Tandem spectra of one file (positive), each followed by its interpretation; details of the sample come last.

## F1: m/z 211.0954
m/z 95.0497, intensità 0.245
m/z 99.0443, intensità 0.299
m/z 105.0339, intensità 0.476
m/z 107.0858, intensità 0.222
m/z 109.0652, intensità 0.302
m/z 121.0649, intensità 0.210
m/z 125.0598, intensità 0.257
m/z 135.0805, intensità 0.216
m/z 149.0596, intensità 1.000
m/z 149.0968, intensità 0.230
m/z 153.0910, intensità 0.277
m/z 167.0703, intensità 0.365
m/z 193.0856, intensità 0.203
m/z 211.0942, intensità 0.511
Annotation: Mass differences fit H2O to 193.0856. Small ions: 149.0968 C10H13O+, 125.0598 C7H9O2+, 121.0649 C8H9O+, 109.0652 C7H9O+, 107.0858 C8H11+, 99.0443 C5H7O2+, 95.0497 C6H7O+. RT = 75 s

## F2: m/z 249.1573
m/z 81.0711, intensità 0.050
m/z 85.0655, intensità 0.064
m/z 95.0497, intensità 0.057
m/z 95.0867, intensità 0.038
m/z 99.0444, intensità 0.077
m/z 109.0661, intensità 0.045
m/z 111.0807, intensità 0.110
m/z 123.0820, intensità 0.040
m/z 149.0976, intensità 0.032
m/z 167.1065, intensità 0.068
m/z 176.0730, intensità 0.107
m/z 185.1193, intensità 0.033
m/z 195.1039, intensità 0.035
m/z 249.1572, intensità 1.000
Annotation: Composition C12H22N2NaO2+; not identified further. This ion alone may not settle the call. RT = 83 s

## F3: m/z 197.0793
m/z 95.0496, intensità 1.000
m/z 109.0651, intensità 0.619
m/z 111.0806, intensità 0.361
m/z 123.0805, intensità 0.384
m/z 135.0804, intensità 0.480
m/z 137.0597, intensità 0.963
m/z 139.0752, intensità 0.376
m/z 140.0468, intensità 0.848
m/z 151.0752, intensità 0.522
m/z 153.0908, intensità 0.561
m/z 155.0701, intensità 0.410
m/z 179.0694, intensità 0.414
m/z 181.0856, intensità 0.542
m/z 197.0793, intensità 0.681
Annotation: Mass differences fit H2O to 179.0694, C2H2O to 155.0701, CO2 to 153.0908, CH2O2 to 151.0752. Small ions: 155.0701 C8H11O3+, 111.0806 C7H11O+, 109.0651 C7H9O+, 95.0496 C6H7O+. RT = 75 s

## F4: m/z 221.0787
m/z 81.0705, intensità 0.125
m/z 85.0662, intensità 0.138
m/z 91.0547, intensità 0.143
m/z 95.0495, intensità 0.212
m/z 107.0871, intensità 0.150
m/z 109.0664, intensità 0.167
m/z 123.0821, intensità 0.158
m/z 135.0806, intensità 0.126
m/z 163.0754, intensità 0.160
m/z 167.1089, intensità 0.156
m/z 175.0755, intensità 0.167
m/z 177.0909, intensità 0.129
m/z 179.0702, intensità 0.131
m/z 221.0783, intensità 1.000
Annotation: Ion C10H14NaO4+, likely [M+Na]+ of C10H14O4; structure open. RT = 87 s

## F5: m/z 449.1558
m/z 84.0449, intensità 0.155 "C4H6NO+"
m/z 123.0442, intensità 0.070 "C7H7O2+"
m/z 130.0499, intensità 0.688 "C5H8NO3+"
m/z 131.0535, intensità 0.043
m/z 147.0763, intensità 1.000 "C5H11N2O3+"
m/z 148.0801, intensità 0.069
m/z 151.0388, intensità 0.261 "C8H7O3+"
m/z 303.0859, intensità 0.403 "C16H15O6+"
m/z 304.0892, intensità 0.081
Annotation: Ion C21H25N2O9+, likely [M+H]+ of C21H24N2O9; structure open. Estimated probability 0.88. RT = 79 s.
Candidates for C21H24N2O9 [M+H]+, with the chance of each: NC(=O)CCC(NCc1c(O)cc(O)c2c1OC(c1ccc(O)c(O)c1)C(O)C2)C(=O)O (in silico) 15%; none of these 85%

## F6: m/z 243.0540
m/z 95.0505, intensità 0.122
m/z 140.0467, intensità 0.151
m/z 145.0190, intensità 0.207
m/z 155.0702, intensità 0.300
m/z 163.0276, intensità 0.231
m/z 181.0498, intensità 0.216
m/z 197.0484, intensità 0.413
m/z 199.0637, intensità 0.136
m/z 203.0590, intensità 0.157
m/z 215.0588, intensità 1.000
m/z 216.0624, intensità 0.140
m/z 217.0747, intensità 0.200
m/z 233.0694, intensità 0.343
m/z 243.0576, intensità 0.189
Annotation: Mass differences fit CO to 215.0588, CO2 to 199.0637, CH2O2 to 197.0484. Small ions: 155.0702 C8H11O3+. RT = 74 s

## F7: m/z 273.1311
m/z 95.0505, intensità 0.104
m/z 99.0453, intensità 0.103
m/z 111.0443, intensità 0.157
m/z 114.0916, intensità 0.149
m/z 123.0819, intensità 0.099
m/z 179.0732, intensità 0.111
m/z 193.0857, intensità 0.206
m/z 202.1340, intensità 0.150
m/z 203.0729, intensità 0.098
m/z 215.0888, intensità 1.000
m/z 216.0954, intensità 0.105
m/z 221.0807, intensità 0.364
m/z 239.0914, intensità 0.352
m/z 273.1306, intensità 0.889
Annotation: Ion formula probably C11H22NaO6+. This ion alone may not settle the call. RT = 75 s

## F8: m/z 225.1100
m/z 89.0602, intensità 0.399 "C4H9O2+"
m/z 95.0496, intensità 0.146 "C6H7O+"
m/z 100.1125, intensità 0.446
m/z 103.0757, intensità 0.720 "C5H11O2+"
m/z 109.0651, intensità 0.166 "C7H9O+"
m/z 123.0806, intensità 0.150
m/z 133.0859, intensità 0.229 "C6H13O3+ (C4H5NaO lost)"
m/z 149.0961, intensità 0.126 "C10H13O+ (H5NaO3 lost)"
m/z 155.0701, intensità 0.191 "C8H11O3+ (C2H7NaO lost)"
m/z 181.0494, intensità 0.208
m/z 207.1379, intensità 0.122
m/z 209.1411, intensità 0.513
m/z 209.1673, intensità 0.159
m/z 225.1095, intensità 1.000 "C10H18NaO4+ (precursor)"
Annotation: Ion C10H18NaO4+, likely [M+Na]+ of C10H18O4; structure open. Estimated probability 0.76. RT = 84 s

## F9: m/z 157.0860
m/z 93.0703, intensità 0.338 "C7H9+ (CH2O2 + H2O lost)"
m/z 95.0859, intensità 0.230 "C7H11+ (CH2O3 lost)"
m/z 97.0080, intensità 0.178
m/z 97.0652, intensità 1.000 "C6H9O+ (C2H4O2 lost)"
m/z 106.9922, intensità 0.241
m/z 111.0807, intensità 0.413 "C7H11O+ (CH2O2 lost)"
m/z 123.0805, intensità 0.099
m/z 125.0026, intensità 0.450
m/z 128.9508, intensità 0.291
m/z 135.9453, intensità 0.142
m/z 139.0752, intensità 0.296 "C8H11O2+ (H2O lost)"
m/z 141.0908, intensità 0.161
m/z 146.9612, intensità 0.178
m/z 157.0858, intensità 0.369 "C8H13O3+ (precursor)"
Annotation: Ion C8H13O3+, likely [M+H]+ of C8H12O3; structure open. Estimated probability 0.90. RT = 76 s

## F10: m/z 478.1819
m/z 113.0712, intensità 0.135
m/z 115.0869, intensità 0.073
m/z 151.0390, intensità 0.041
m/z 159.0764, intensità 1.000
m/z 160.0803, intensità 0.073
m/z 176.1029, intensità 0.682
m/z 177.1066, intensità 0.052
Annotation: Candidate ion formulas, none certain: C22H28N3O9+, score 0.60. The first would be C22H27N3O9 as [M+H]+. Under C22H28N3O9+: fragments: 176.1029 C6H14N3O3+, 159.0764 C6H11N2O3+, 151.0390 C8H7O3+, 115.0869 C5H11N2O+, 113.0712 C5H9N2O+. RT = 86 s

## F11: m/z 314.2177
m/z 86.0970, intensità 0.110
m/z 87.0446, intensità 0.333 "C4H7O2+"
m/z 99.0455, intensità 0.048
m/z 105.0338, intensità 0.174 "C7H5O+"
m/z 130.1592, intensità 0.130
m/z 131.0718, intensità 0.047
m/z 149.0596, intensità 1.000 "C9H9O2+"
m/z 150.0629, intensità 0.073
m/z 151.0406, intensità 0.066
m/z 199.1834, intensità 0.048
m/z 216.1260, intensità 0.055
m/z 219.1230, intensità 0.100 "C10H19O5+ (C3H13NO2 lost)"
m/z 225.0739, intensità 0.050
m/z 237.1366, intensità 0.049
Annotation: Ion formula probably C13H32NO7+. The call may need more than this one scan. Estimated probability 0.58. RT = 84 s.
Candidates for C13H28O7 [M+NH4]+, with the chance of each: hexaethylene glycol monomethyl ether, COCCOCCOCCOCCOCCOCCO 18%; OCCCOCCOCCOCCOCCOCCO 4%; none of these 78%

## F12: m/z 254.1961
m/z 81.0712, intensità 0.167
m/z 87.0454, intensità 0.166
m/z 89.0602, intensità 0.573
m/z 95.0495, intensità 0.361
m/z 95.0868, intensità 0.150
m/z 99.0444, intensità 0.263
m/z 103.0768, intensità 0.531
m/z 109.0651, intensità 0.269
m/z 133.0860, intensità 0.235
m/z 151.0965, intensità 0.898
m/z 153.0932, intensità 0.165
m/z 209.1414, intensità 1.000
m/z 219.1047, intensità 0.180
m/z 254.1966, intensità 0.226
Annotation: Ion formula probably C11H28NO5+. RT = 87 s

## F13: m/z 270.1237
m/z 94.0664, intensità 0.017
m/z 95.0504, intensità 0.016
m/z 99.0455, intensità 0.015
m/z 106.0663, intensità 0.015
m/z 109.0662, intensità 0.016
m/z 114.0917, intensità 0.026
m/z 119.0605, intensità 0.102 "C7H7N2+"
m/z 123.0821, intensità 0.014
m/z 134.0600, intensità 0.071 "C8H8NO+"
m/z 212.1182, intensità 0.039 "C13H14N3+ (C2H2O2 lost)"
m/z 225.0459, intensità 0.015
m/z 243.0576, intensità 0.020
m/z 253.1099, intensità 0.014
m/z 270.1234, intensità 1.000 "C15H16N3O2+ (precursor)"
Annotation: Ion C15H16N3O2+, likely [M+H]+ of C15H15N3O2; structure open. Estimated probability 0.78. RT = 76 s

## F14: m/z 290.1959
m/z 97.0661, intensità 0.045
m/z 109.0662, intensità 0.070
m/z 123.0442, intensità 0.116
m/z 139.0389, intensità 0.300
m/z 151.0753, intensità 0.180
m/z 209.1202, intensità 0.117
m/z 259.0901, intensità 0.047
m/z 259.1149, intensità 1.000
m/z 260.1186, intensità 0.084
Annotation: Not annotated. RT = 81 s

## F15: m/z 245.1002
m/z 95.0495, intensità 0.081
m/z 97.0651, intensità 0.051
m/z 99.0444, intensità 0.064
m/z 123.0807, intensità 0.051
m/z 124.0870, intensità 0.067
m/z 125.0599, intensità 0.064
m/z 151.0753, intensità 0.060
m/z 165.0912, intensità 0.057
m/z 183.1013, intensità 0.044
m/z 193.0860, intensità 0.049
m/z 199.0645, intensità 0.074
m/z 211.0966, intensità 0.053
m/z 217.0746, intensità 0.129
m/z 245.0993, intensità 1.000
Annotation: Composition C9H18NaO6+; not identified further. This ion alone may not settle the call. RT = 75 s

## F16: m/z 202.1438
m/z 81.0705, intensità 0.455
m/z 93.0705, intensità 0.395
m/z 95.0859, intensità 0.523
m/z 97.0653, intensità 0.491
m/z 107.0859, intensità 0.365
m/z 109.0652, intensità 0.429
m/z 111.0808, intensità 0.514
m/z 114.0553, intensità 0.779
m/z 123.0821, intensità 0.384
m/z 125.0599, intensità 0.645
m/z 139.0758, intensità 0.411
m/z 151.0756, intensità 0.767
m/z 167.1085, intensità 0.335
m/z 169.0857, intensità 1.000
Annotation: Ion formula probably C10H20NO3+. RT = 78 s

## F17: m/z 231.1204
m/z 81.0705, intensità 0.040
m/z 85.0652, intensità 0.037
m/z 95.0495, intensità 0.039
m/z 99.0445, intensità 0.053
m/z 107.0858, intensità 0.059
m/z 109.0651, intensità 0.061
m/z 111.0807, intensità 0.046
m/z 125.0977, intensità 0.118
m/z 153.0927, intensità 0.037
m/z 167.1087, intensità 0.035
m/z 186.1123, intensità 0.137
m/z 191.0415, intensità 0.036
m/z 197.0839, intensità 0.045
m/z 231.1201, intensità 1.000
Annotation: Composition C9H20NaO5+; not identified further. This ion alone may not settle the call. RT = 88 s

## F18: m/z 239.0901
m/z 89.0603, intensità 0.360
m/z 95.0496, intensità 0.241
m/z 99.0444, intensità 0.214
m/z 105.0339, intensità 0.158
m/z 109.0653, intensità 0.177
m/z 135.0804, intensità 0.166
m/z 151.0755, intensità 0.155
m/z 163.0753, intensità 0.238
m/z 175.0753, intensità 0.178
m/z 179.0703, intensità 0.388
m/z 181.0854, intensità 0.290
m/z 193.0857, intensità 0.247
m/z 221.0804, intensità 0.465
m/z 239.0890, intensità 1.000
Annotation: Mass differences fit H2O to 221.0804, CH2O2 to 193.0857, C2H4O2 to 179.0703, CH2O2 + H2O to 175.0753. Small ions: 99.0444 C5H7O2+, 95.0496 C6H7O+, 89.0603 C4H9O2+. Often a marker: 89.0603 (polyethylene glycol unit); isomers are possible. Candidate ion formulas, none certain: C6H16N4O4P+, score 0.70. The first would be C6H15N4O4P as [M+H]+. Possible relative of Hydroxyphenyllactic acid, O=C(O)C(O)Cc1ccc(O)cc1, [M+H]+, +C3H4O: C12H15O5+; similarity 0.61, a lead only. RT = 85 s

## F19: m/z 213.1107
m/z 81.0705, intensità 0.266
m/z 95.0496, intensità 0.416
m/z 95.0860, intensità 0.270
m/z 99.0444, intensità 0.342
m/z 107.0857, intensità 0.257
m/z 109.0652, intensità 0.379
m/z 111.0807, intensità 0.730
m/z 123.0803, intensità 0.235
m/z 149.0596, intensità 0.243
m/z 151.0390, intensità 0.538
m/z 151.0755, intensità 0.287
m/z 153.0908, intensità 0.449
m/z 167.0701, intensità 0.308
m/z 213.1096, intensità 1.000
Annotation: Mass differences fit C2H6O to 167.0701, C2H4O2 to 153.0908. Small ions: 111.0807 C7H11O+, 109.0652 C7H9O+, 107.0857 C8H11+, 99.0444 C5H7O2+, 95.0860 C7H11+, 95.0496 C6H7O+. RT = 80 s

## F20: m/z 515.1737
m/z 123.0460, intensità 0.008
m/z 193.0506, intensità 0.012 "C10H9O4+"
m/z 215.1393, intensità 0.007
m/z 220.0708, intensità 0.042 "C10H13NaO4+•"
m/z 221.0800, intensità 0.028
m/z 229.0718, intensità 0.008 "C10H13O6+"
m/z 317.0836, intensità 0.158 "C11H18NaO9+"
m/z 318.0932, intensità 0.028
m/z 383.1355, intensità 0.014 "C18H23O9+"
m/z 515.1731, intensità 1.000 "C21H32NaO13+ (precursor)"
Annotation: Ion C21H32NaO13+, likely [M+Na]+ of C21H32O13; structure open. Likely class: Organooxygen compounds. Estimated probability 0.83. RT = 86 s

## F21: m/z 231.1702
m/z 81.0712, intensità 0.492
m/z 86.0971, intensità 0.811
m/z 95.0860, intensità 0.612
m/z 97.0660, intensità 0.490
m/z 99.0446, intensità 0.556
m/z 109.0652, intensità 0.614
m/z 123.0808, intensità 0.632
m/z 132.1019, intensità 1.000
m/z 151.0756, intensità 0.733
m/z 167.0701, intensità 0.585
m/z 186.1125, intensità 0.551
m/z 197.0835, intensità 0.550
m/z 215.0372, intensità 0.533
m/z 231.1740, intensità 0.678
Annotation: Ion formula probably C11H23N2O3+. RT = 72 s

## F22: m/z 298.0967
m/z 87.0445, intensità 0.159 "C4H7O2+"
m/z 89.0607, intensità 0.040
m/z 99.0455, intensità 0.047
m/z 109.0665, intensità 0.045
m/z 136.0617, intensità 1.000 "C5H6N5+ protonated adenine"
m/z 281.1414, intensità 0.109
Annotation: Likely 5'-methylthioadenosine, CSCC1OC(n2cnc3c(N)ncnc32)C(O)C1O (C11H15N5O3S, [M+H]+). A better scan would help confirm this. Estimated probability 0.85. RT = 74 s.
Candidates for C11H15N5O3S [M+H]+, with the chance of each: 5'-methylthioadenosine, CSCC1OC(n2cnc3c(N)ncnc32)C(O)C1O 85%; none of these 15%

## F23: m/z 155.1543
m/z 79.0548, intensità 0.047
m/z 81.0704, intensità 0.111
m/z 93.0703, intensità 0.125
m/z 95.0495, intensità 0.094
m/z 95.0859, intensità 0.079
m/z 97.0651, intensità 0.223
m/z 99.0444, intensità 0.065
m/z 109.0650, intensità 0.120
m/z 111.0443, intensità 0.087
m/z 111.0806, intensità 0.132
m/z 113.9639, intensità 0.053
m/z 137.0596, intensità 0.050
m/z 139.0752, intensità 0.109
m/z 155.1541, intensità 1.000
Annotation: Small ions: 95.0859 C7H11+, 81.0704 C6H9+. RT = 74 s

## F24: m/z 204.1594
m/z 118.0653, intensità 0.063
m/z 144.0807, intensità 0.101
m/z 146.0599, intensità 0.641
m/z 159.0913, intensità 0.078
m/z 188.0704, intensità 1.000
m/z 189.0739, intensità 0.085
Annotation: Ion formula probably C10H22NO3+. A better scan would help confirm this. Much of the strong signal is not assigned to this ion. RT = 72 s

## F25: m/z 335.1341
m/z 81.0348, intensità 0.189
m/z 85.0289, intensità 0.438 "C4H5O2+"
m/z 95.0504, intensità 0.045
m/z 99.0444, intensità 0.232 "C5H7O2+"
m/z 103.0393, intensità 0.670 "C4H7O3+"
m/z 109.0288, intensità 0.268 "C6H5O2+"
m/z 127.0390, intensità 1.000 "C6H7O3+"
m/z 145.0506, intensità 0.043 "C6H9O4+"
m/z 187.0618, intensità 0.081
Annotation: Ion C14H23O9+, likely [M+H]+ of C14H22O9; structure open. Estimated probability 0.76. RT = 73 s

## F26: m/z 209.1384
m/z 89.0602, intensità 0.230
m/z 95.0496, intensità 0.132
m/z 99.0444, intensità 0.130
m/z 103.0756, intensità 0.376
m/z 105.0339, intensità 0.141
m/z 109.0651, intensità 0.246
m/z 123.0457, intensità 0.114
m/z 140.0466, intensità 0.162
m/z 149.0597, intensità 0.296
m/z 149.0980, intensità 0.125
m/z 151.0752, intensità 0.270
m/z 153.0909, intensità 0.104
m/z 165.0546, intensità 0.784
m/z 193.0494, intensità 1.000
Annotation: Ion formula probably C9H21O5+. Much of the strong signal is not assigned to this ion. RT = 88 s

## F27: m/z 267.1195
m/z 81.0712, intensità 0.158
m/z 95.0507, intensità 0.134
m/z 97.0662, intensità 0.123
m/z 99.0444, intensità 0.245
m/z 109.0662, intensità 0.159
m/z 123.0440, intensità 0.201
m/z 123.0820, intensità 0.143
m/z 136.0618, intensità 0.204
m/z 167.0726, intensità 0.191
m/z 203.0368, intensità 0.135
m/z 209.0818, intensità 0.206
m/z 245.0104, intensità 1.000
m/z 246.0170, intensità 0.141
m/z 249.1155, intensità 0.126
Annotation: Small ions: 136.0618 C5H6N5+, 99.0444 C5H7O2+. Often a marker: 136.0618 (protonated adenine); isomers are possible. RT = 88 s

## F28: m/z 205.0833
m/z 81.0704, intensità 0.042 "C6H9+"
m/z 123.0805, intensità 0.053
m/z 144.0807, intensità 0.067
m/z 146.0599, intensità 0.320
m/z 147.0415, intensità 0.874 "C7H8NaO2+ (C3H6O lost)"
m/z 147.0802, intensità 0.048 "C10H11O+ (H3NaO2 lost)"
m/z 148.0450, intensità 0.085
m/z 148.0759, intensità 0.050
m/z 149.0960, intensità 0.081
m/z 151.0395, intensità 0.047
m/z 178.0493, intensità 0.078
m/z 188.0705, intensità 0.477
m/z 189.0763, intensità 0.080
m/z 205.0834, intensità 1.000 "C10H14NaO3+ (precursor)"
Annotation: Ion formula probably C10H14NaO3+. Estimated probability 0.58. RT = 83 s

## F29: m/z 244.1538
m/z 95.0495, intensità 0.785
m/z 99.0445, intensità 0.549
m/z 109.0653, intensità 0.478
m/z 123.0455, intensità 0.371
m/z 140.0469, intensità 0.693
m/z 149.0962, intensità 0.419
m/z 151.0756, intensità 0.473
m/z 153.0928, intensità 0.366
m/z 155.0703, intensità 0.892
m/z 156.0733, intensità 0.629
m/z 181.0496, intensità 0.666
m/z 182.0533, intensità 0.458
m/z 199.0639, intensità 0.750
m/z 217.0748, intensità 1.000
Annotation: Ion C12H22NO4+, likely [M+NH4]+ of C12H18O4; structure open. RT = 79 s

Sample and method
Listed for the study as a whole: Homo sapiens, environmental samples
Acquired on: Orbitrap (Q-Exactive)
Study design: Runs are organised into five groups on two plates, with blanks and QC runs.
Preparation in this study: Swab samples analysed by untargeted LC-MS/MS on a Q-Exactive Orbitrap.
Sample: material: swab
